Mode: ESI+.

{"id": "S1", "precursor": 331.1906, "peak_list": [[149.0594, 100, "C9H9O2+"], [105.0347, 36, "C7H5O+"], [150.0666, 16], [331.1893, 16, "precursor"], [93.0724, 6], [307.1601, 6], [151.1565, 5], [271.1180, 5], [311.3054, 5], [119.0833, 5], [127.0565, 5], [207.0366, 5], [288.9847, 5], [313.2784, 5], [97.0993, 5, "C7H13+"], [117.0029, 5], [129.0839, 5], [157.0782, 5], [106.0388, 4], [211.1308, 4], [273.1335, 4], [294.2210, 4]]}
Interpretation: Ion formula probably C18H28NaO4+. This scan alone may not settle the call. RT 5.8 min.
Ranked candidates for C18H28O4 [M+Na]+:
  2-(2-heptoxyethoxy)ethyl benzoate, CCCCCCCOCCOCCOC(=O)c1ccccc1 (20%)
  not listed (80%)

{"id": "S2", "precursor": 399.3591, "peak_list": [[296.2944, 100, "C19H38NO+"], [297.2975, 28], [399.3562, 11, "precursor"], [298.3022, 3]]}
Interpretation: [M+H]+ of C23H46N2O3; probably pendecamaine, CCCCCCCCCCCCCCCC(=O)NCCC[N+](C)(C)CC(=O)[O-] or a near isomer. Likely class: Carboxylic acids and derivatives. RT 5.8 min.
Ranked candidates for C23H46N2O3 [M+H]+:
  pendecamaine, CCCCCCCCCCCCCCCC(=O)NCCC[N+](C)(C)CC(=O)[O-] (80%)
  not listed (20%)

{"id": "S3", "precursor": 316.3228, "peak_list": [[298.3099, 100, "C19H40NO+"], [316.3204, 49, "precursor"], [149.0601, 44], [299.3145, 33], [280.3019, 10], [254.2841, 10, "C17H36N+"], [109.1054, 10], [268.2977, 9, "C18H38N+"], [105.0329, 8], [314.3083, 7], [314.2751, 6], [106.0531, 6], [242.0437, 6], [270.0419, 6], [141.1318, 5], [150.0630, 5], [255.1346, 5], [269.3073, 5], [298.2280, 5], [119.0030, 5], [229.2433, 5], [255.2363, 5]]}
Interpretation: C19H42NO2+; most likely C19H41NO2 as [M+H]+. No structure assigned. RT 5.7 min.
Ranked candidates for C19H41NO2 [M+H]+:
  3-aminononadecane-2,4-diol, CCCCCCCCCCCCCCCC(O)C(N)C(C)O (15%)
  not listed (85%)

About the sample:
Organism or sample type: Homo sapiens
Acquired on: maXis
Sample: material: skin swab
Title: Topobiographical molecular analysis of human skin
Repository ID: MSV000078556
